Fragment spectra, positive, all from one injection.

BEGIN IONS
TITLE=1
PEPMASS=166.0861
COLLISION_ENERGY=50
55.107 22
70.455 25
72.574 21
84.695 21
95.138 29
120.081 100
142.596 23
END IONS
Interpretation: Composition C9H12NO2+; not identified further. This scan alone may not settle the call. Some main peaks are unassigned, so the spectrum may be mixed. tR 6.3 min.

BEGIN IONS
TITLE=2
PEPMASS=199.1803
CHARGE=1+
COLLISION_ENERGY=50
58.163 19
59.252 27
72.045 29 C3H6NO+
74.097 100 C4H12N+
115.087 23 C5H11N2O+ (C6H12 lost)
128.794 21
END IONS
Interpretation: Ion C11H23N2O+, likely [M+H]+ of C11H22N2O; structure open. (p = 0.91). tR 6.3 min.
Ranked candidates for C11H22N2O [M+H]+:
3-cyclohexyl-1,1-diethylurea, CCN(CC)C(=O)NC1CCCCC1, p=0.15
Cycluron, CN(C)C(=O)NC1CCCCCCC1, p=0.05
none of these, p=0.80

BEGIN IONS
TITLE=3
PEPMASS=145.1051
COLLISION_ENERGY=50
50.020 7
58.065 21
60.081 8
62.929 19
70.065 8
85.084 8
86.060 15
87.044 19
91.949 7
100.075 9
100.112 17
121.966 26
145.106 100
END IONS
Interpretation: Tentative composition C7H14NO2+. What was isolated is the M+1 isotope of that ion. (p = 0.73) The spectrum may be mixed. tR 6.3 min.

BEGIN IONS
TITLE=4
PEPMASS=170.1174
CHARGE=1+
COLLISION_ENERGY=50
51.074 9
58.065 18 C3H8N+
82.065 19 C5H8N+ (C4H8O2 lost)
97.088 19
126.127 12 C8H16N+ (CO2 lost)
170.117 100 precursor
END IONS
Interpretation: Ion C9H16NO2+, likely [M+H]+ of C9H15NO2; structure open. (p = 0.72). tR 6.2 min.

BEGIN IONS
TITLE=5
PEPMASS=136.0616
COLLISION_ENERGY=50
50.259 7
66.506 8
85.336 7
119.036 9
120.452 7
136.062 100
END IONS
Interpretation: Composition C5H6N5+; not identified further. This scan alone may not settle the call. tR 6.3 min.

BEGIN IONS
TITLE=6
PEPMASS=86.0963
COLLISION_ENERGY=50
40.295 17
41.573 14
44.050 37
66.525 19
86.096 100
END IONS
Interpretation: Composition C5H12N+; not identified further. This scan alone may not settle the call. tR 6.3 min.

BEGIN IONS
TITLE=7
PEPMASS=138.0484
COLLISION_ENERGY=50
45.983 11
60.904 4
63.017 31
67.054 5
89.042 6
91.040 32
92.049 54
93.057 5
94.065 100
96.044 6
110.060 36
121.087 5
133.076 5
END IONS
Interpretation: Precursor loses C2H5NO2 to 63.017. No formula scored well. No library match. The spectrum may be mixed. tR 6.3 min.

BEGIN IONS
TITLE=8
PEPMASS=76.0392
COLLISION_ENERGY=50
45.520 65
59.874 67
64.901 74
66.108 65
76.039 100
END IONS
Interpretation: Tentative composition C2H6NO2+. This scan alone may not settle the call. Some main peaks are unassigned, so the spectrum may be mixed. tR 6.3 min.

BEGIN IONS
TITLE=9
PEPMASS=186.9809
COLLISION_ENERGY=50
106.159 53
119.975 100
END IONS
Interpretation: Reads as inorganic or metal-containing ion. This scan alone may not settle the call. (p = 0.78). tR 6.2 min.

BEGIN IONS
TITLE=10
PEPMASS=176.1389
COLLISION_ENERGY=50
41.038 2
45.033 100 C2H5O+
55.018 19 C3H3O+
58.065 76 C3H8N+
59.073 14
60.081 27 C3H10N+
85.028 8 C4H5O2+ (C3H13N3 lost)
87.044 9 C4H7O2+ (C3H11N3 lost)
100.112 76 C6H14N+ (CH4N2O2 lost)
117.054 12
118.086 2
144.102 47
END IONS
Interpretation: Tentative composition C7H18N3O2+. This scan alone may not settle the call. (p = 0.81) The spectrum may be mixed. tR 6.3 min.

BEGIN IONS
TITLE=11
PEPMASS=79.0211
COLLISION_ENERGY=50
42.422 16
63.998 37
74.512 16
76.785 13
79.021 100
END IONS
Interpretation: Composition C2H7OS+; not identified further. This scan alone may not settle the call. tR 6.3 min.

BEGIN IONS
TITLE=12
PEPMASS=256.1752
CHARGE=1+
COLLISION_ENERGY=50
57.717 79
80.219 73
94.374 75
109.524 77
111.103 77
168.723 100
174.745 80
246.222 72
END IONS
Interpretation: Composition C10H26NO6+; not identified further. Another ion of the same compound would help confirm this. Some main peaks are unassigned, so the spectrum may be mixed. tR 6.3 min.

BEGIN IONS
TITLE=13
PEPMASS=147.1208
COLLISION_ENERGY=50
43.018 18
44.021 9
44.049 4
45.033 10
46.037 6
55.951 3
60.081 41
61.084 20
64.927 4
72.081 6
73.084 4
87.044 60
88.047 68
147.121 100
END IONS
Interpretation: Composition C7H16NO2+; not identified further. What was isolated is the M+1 isotope of that ion. (p = 0.98). tR 6.3 min.

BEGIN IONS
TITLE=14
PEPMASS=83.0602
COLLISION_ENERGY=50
42.034 100 C2H4N+ (C2H3N lost)
44.551 3
70.193 2
83.060 25 precursor
END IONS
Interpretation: Composition C4H7N2+; not identified further. This scan alone may not settle the call. (p = 0.98). tR 6.3 min.

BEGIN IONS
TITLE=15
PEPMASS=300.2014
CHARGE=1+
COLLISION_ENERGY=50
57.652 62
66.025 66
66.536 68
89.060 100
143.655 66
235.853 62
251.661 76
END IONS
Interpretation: Tentative composition C12H30NO7+. This scan alone may not settle the call. Some main peaks are unassigned, so the spectrum may be mixed. tR 6.2 min.

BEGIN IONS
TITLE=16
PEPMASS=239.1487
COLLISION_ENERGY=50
65.643 17
83.022 17
89.060 100 C4H9O2+ (piece *CCOCCO)
176.502 20
END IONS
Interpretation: Likely pentaethylene glycol, OCCOCCOCCOCCOCCO (C10H22O6, [M+H]+). This scan alone may not settle the call. (p = 0.74). tR 6.3 min.
Ranked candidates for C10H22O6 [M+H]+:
pentaethylene glycol, OCCOCCOCCOCCOCCO, p=0.74
none of these, p=0.26

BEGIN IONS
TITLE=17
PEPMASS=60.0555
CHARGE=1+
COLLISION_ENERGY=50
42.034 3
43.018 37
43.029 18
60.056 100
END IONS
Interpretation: Composition CH6N3+; not identified further. The spectrum may be mixed. tR 6.3 min.

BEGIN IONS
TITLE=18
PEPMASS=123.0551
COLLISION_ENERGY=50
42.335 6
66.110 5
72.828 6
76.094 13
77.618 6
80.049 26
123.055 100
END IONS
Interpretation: Composition C6H7N2O+; not identified further. This scan alone may not settle the call. tR 6.3 min.

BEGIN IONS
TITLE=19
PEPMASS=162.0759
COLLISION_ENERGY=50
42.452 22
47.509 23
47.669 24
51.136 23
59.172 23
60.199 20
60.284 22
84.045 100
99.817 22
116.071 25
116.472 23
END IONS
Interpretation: Composition C6H12NO4+; not identified further. This scan alone may not settle the call. Some main peaks are unassigned, so the spectrum may be mixed. The spectrum may be mixed. tR 6.3 min.

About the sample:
Sample origin: Homo sapiens (uninfected)
Acquired on: Thermo Orbitrap Exploris 240
Health: uninfected
Time: 8 h
Material: red blood cells
Treatment: vehicle (DMSO)
Run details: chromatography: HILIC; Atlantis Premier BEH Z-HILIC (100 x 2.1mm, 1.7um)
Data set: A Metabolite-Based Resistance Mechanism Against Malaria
